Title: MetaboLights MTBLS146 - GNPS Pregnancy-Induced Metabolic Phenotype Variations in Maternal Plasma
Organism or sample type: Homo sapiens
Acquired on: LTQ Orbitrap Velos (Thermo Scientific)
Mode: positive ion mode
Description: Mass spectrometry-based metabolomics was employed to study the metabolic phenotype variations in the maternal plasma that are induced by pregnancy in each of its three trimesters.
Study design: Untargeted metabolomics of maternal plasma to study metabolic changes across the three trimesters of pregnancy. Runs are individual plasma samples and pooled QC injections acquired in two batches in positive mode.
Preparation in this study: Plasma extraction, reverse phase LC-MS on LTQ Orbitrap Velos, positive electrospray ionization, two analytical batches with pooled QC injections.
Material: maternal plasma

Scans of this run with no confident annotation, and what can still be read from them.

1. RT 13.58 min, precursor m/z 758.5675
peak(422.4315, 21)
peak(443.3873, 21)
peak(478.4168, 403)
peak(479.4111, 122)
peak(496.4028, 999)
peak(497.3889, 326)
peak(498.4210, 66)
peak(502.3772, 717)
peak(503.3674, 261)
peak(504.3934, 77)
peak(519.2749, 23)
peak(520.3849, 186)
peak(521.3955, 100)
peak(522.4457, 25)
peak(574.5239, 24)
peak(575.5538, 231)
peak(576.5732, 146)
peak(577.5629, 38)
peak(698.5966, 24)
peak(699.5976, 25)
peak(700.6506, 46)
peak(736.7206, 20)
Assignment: Tentatively the lipid PC 34:2 (C42H80NO8P, [M+H]+). This scan alone may not settle the call.
Peaks: 479.4111 C30H55O4+; 496.4028 C29H54NO5+; 521.3955 C28H58O6P+; 575.5538 C35H76O3P+; 576.5732 C38H74NO2+

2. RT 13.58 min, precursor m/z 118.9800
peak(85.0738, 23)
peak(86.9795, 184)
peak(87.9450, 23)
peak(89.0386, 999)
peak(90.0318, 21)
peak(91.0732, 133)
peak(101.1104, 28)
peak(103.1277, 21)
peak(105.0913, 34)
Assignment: Reads as inorganic or metal-containing ion. This scan alone may not settle the call.

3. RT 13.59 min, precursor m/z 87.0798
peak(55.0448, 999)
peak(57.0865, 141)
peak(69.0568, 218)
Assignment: Ion formula probably C5H11O+. This scan alone may not settle the call. Much of the strong signal is not assigned to this ion.

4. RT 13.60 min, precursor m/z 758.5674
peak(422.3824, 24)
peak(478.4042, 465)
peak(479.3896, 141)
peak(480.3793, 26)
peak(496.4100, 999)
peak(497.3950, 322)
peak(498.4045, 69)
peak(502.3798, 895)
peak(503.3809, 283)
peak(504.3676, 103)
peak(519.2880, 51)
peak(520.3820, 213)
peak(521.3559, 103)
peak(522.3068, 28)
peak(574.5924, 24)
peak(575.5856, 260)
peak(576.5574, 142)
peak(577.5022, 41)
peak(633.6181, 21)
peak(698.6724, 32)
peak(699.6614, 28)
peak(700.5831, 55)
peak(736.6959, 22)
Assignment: Likely the lipid PC 34:2 (C42H80NO8P, [M+H]+). This scan alone may not settle the call.
Peaks: 478.4042 C26H57NO4P+; 496.4100 C26H59NO5P+; 497.3950 C26H58O6P+; 498.4045 C29H57NO3P+; 521.3559 C27H54O7P+

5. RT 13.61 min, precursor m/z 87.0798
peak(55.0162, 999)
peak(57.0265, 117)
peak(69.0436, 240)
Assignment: Ion formula probably C5H11O+. This scan alone may not settle the call. Much of the strong signal is not assigned to this ion.

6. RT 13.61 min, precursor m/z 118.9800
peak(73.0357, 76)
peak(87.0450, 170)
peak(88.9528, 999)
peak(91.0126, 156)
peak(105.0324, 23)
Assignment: Reads as inorganic or metal-containing ion.

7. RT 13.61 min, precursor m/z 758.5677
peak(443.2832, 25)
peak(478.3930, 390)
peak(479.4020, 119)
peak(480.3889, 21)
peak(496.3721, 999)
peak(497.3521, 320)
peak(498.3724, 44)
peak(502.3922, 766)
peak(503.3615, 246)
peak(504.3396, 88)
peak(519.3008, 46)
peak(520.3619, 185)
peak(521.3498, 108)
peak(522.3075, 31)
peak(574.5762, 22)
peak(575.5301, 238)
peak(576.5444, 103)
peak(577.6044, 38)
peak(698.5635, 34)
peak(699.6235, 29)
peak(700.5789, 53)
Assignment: Ion formula probably C42H81NO8P+. This scan alone may not settle the call.
Peaks: 496.3721 C25H55NO6P+; 498.3724 C28H53NO4P+; 576.5444 C34H75NO3P+

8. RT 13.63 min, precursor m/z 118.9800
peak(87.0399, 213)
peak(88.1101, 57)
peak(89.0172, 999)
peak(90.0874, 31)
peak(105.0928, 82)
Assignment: Reads as inorganic or metal-containing ion. This scan alone may not settle the call.

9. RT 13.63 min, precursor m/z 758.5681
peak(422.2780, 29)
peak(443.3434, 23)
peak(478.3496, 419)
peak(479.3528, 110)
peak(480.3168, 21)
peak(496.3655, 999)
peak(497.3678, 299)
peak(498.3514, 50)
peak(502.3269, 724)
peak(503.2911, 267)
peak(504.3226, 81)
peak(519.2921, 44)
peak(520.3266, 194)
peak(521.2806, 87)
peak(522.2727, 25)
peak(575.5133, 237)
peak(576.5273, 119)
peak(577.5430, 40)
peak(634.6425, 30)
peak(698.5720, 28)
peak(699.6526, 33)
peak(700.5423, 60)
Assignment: Ion formula probably C42H81NO8P+. This scan alone may not settle the call.

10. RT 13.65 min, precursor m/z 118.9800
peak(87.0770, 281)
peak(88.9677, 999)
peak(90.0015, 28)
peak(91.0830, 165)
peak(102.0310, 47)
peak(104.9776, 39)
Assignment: Reads as inorganic or metal-containing ion. This scan alone may not settle the call.

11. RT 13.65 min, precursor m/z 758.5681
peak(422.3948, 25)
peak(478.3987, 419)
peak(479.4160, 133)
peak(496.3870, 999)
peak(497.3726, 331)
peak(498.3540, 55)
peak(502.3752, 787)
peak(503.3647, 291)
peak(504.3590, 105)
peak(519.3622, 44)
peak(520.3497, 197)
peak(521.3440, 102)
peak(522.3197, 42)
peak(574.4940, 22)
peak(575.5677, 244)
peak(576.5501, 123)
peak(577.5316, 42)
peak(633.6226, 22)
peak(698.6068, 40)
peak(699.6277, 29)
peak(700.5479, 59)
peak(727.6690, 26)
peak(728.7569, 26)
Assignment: Ion formula probably C42H81NO8P+. This scan alone may not settle the call.

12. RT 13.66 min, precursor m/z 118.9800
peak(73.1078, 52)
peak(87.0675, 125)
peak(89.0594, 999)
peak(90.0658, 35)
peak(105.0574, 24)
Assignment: Reads as inorganic or metal-containing ion. This scan alone may not settle the call.

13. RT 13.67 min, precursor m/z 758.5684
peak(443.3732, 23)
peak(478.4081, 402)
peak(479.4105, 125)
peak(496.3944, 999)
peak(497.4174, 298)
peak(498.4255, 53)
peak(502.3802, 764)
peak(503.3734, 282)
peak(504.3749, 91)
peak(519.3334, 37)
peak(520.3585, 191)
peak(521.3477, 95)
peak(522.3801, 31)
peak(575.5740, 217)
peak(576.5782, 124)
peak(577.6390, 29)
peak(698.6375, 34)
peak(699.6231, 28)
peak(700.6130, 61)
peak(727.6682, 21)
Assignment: Ion formula probably C42H81NO8P+. This scan alone may not settle the call.
Peaks: 496.3944 C29H55NO3P+; 497.4174 C30H57O5+; 575.5740 C39H75O2+

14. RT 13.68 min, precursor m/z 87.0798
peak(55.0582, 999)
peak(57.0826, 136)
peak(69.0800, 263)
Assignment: Ion formula probably C5H11O+. This scan alone may not settle the call. Much of the strong signal is not assigned to this ion.

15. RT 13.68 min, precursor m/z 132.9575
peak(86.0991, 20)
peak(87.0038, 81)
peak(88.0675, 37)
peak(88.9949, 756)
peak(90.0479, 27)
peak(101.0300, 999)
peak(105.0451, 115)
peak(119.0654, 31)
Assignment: Reads as inorganic or metal-containing ion. This scan alone may not settle the call.

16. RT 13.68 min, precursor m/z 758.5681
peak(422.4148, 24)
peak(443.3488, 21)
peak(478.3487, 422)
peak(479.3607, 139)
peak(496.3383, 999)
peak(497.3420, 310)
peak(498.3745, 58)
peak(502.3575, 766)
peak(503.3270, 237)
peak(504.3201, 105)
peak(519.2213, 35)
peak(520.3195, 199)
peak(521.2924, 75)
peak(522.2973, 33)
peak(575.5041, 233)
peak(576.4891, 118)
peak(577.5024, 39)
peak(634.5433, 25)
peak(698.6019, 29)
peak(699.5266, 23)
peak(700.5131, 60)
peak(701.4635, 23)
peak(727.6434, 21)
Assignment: Ion formula probably C42H81NO8P+. This scan alone may not settle the call.
Peaks: 496.3383 C24H51NO7P+; 575.5041 C37H67O4+

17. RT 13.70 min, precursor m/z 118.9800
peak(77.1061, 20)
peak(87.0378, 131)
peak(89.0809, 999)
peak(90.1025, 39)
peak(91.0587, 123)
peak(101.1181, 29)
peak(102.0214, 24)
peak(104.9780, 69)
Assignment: Reads as inorganic or metal-containing ion. This scan alone may not settle the call.

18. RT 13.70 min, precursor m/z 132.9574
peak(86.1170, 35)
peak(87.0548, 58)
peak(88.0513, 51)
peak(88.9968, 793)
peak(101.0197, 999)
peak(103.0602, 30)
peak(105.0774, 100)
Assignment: Reads as inorganic or metal-containing ion. This scan alone may not settle the call.

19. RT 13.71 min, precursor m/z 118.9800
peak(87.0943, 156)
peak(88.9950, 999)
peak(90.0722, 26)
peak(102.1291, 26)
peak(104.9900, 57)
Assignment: Reads as inorganic or metal-containing ion. This scan alone may not settle the call.
